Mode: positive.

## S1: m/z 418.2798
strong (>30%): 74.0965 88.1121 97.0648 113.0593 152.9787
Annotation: Ion formula C21H40NO7+; adduct and structure open. A better scan would help confirm this. Confidence 0.91. The spectrum may be mixed. RT 1728 s. CE 30.
Fragment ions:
- 113.0593: C6H9O2+
- 97.0648: C6H9O+
- 88.1121: C5H14N+
- 74.0965: C4H12N+

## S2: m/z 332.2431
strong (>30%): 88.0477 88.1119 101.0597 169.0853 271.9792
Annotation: Ion formula probably C17H34NO5+. A better scan would help confirm this. Confidence 0.86. The spectrum may be mixed. RT 1724 s. CE 30.
Fragment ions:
- 169.0853: C9H13O3+
- 101.0597: C5H9O2+
- 88.1119: C5H14N+

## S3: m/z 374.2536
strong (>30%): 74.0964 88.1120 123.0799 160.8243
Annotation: Ion formula probably C19H36NO6+. Confidence 0.86. The spectrum may be mixed. RT 1728 s. CE 30.
Fragment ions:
- 123.0799: C8H11O+
- 88.1120: C5H14N+
- 74.0964: C4H12N+

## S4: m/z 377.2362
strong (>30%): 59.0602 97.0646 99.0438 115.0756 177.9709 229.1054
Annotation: Ion formula probably C18H34NO7+. What was isolated is the M+1 isotope of that ion. Confidence 0.86. The spectrum may be mixed. RT 1726 s. CE 30.

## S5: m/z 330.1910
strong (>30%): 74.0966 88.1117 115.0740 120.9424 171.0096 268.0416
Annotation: Ion formula probably C16H28NO6+. The spectrum may be mixed. RT 1725 s. CE 30.

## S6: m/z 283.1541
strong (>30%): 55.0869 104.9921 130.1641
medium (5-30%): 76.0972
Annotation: Ion formula probably C15H23O5+. This ion alone may not settle the call. Much of the strong signal is not assigned to this ion. The spectrum may be mixed. RT 1727 s. CE 30.

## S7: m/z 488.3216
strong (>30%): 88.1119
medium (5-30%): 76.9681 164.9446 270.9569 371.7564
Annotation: Ranked ion formulas (unconfirmed): C25H46NO8+ 0.10. By mass alone: 88.1119 C5H14N+. The spectrum may be mixed. RT 1724 s. CE 30.

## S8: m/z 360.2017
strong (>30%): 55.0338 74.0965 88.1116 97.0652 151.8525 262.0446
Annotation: Ion formula probably C17H30NO7+. A better scan would help confirm this. Confidence 0.87. The spectrum may be mixed. RT 1724 s. CE 30.
Fragment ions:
- 97.0652: C6H9O+
- 88.1116: C5H14N+
- 74.0965: C4H12N+

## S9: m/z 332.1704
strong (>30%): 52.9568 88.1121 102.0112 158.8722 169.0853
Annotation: Ion formula probably C15H26NO7+. A better scan would help confirm this. Confidence 0.88. The spectrum may be mixed. RT 1726 s. CE 30.
Fragment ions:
- 169.0853: C9H13O3+
- 88.1121: C5H14N+

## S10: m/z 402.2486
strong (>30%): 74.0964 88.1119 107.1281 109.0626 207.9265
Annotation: Ion formula probably C20H36NO7+. A better scan would help confirm this. Confidence 0.77. The spectrum may be mixed. RT 1728 s. CE 30.
Fragment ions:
- 88.1119: C5H14N+
- 74.0964: C4H12N+

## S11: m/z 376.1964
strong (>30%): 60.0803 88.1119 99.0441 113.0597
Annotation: Ion formula probably C17H30NO8+. Confidence 0.88. The spectrum may be mixed. RT 1725 s. CE 30.
Fragment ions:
- 113.0597: C6H9O2+
- 99.0441: C5H7O2+
- 88.1119: C5H14N+
- 60.0803: C3H10N+

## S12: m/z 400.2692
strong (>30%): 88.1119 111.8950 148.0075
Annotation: Ion formula probably C21H38NO6+. A better scan would help confirm this. Confidence 0.71. The spectrum may be mixed. RT 1727 s. CE 30.
Fragment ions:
- 88.1119: C5H14N+

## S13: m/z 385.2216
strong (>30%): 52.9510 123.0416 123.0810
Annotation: Ion formula probably C20H33O7+. A better scan would help confirm this. Much of the strong signal is not assigned to this ion. The spectrum may be mixed. RT 1724 s. CE 30.

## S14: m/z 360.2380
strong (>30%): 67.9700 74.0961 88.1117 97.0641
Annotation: Ion formula C18H34NO6+; adduct and structure open. A better scan would help confirm this. Confidence 0.90. RT 1728 s. CE 30.
Fragment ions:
- 97.0641: C6H9O+
- 88.1117: C5H14N+
- 74.0961: C4H12N+

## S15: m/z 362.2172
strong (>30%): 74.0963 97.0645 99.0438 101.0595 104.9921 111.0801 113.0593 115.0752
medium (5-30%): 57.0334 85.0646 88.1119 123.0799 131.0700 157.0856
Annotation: Ion formula probably C17H32NO7+. Confidence 0.57. RT 1725 s. CE 30.
Fragment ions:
- 157.0856: C8H13O3+
- 131.0700: C6H11O3+
- 123.0799: C8H11O+
- 115.0752: C6H11O2+
- 113.0593: C6H9O2+
- 111.0801: C7H11O+
- 101.0595: C5H9O2+
- 99.0438: C5H7O2+
- 97.0645: C6H9O+
- 88.1119: C5H14N+
- 85.0646: C5H9O+
- 74.0963: C4H12N+
- 57.0334: C3H5O+
Possible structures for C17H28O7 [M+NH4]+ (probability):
- Monic acid A, CC(=CC(=O)O)CC1OCC(CC2OC2C(C)C(C)O)C(O)C1O (0.18)
- CC(=CC(=O)O)C(O)C1OCC(CC=CC(C)C(C)O)C(O)C1O (0.06)
- other (0.76)

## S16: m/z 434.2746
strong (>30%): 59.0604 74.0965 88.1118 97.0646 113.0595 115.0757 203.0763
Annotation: Ion formula probably C21H40NO8+. A better scan would help confirm this. Confidence 0.83. The spectrum may be mixed. RT 1725 s. CE 30.
Fragment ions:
- 115.0757: C6H11O2+
- 113.0595: C6H9O2+
- 97.0646: C6H9O+
- 88.1118: C5H14N+
- 74.0965: C4H12N+

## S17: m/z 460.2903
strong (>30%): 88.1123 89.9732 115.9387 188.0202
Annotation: Ion formula probably C23H42NO8+. A better scan would help confirm this. RT 1728 s. CE 30.

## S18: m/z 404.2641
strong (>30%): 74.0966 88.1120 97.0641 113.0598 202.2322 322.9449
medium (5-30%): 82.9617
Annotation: Ion formula probably C20H38NO7+. A better scan would help confirm this. Confidence 0.88. RT 1728 s. CE 30.
Fragment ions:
- 113.0598: C6H9O2+
- 97.0641: C6H9O+
- 88.1120: C5H14N+
- 74.0966: C4H12N+

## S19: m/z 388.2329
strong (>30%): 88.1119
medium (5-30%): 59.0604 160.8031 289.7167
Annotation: Ion formula probably C19H34NO7+. A better scan would help confirm this. Confidence 0.83. The spectrum may be mixed. RT 1728 s. CE 30.
Fragment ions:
- 88.1119: C5H14N+

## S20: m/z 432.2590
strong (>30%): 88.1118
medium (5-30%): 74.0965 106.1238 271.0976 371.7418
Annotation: By mass alone: 88.1118 C5H14N+, 74.0965 C4H12N+. The spectrum may be mixed. RT 1728 s. CE 30.

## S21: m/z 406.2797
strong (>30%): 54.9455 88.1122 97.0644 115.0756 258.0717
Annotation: Ion formula probably C20H40NO7+. A better scan would help confirm this. Confidence 0.88. The spectrum may be mixed. RT 1725 s. CE 30.
Fragment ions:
- 115.0756: C6H11O2+
- 97.0644: C6H9O+
- 88.1122: C5H14N+

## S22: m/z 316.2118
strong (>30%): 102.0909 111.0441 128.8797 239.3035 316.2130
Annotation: Ion formula probably C16H30NO5+. Confidence 0.73. The spectrum may be mixed. RT 1728 s. CE 30.
Fragment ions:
- 316.2130: C16H30NO5+ (precursor)
- 111.0441: C6H7O2+
- 102.0909: C5H12NO+

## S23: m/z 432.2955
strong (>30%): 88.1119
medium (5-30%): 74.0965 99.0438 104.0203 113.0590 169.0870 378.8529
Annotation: Ion formula probably C22H42NO7+. Confidence 0.62. The spectrum may be mixed. RT 1726 s. CE 30.
Fragment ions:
- 113.0590: C6H9O2+
- 99.0438: C5H7O2+
- 88.1119: C5H14N+
- 74.0965: C4H12N+

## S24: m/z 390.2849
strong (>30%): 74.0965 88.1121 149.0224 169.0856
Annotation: Ion formula probably C20H40NO6+. A better scan would help confirm this. Confidence 0.82. The spectrum may be mixed. RT 1724 s. CE 30.
Fragment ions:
- 169.0856: C9H13O3+
- 149.0224: C8H5O3+
- 88.1121: C5H14N+
- 74.0965: C4H12N+

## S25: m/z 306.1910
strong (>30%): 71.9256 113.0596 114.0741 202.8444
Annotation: Ion formula probably C14H28NO6+. A better scan would help confirm this. Much of the strong signal is not assigned to this ion. RT 1726 s. CE 30.

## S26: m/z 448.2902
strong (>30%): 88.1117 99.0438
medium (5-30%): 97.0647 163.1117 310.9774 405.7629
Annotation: Ion formula probably C22H42NO8+. Confidence 0.51. RT 1725 s. CE 30.
Fragment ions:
- 163.1117: C11H15O+
- 99.0438: C5H7O2+
- 97.0647: C6H9O+
- 88.1117: C5H14N+

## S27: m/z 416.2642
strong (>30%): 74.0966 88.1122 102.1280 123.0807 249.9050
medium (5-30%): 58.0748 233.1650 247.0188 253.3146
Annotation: Ion formula probably C21H38NO7+. This ion alone may not settle the call. Confidence 0.65. The spectrum may be mixed. RT 1727 s. CE 30.
Fragment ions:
- 123.0807: C8H11O+
- 102.1280: C6H16N+
- 88.1122: C5H14N+
- 74.0966: C4H12N+

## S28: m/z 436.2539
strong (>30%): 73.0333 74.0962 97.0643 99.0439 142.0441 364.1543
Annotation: Ion formula probably C20H38NO9+. This ion alone may not settle the call. Confidence 0.58. RT 1728 s. CE 30.
Fragment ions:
- 99.0439: C5H7O2+
- 97.0643: C6H9O+
- 74.0962: C4H12N+

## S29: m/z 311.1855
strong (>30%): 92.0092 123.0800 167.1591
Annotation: Ion formula probably C17H27O5+. This ion alone may not settle the call. The spectrum may be mixed. RT 1729 s. CE 30.

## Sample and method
Source: Caenorhabditis elegans
MS platform: Thermo Orbitrap ID-X Tribrid
Study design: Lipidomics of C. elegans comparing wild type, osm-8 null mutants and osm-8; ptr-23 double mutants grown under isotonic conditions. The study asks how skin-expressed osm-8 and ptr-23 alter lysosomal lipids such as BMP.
Run details: time: day 1 adult; genotype: osm-8(dr170) mutant; material: whole worms (day 1 adults); medium: NGM plates with OP50, 51 mM NaCl; method: positive mode lipidomics, C18
Data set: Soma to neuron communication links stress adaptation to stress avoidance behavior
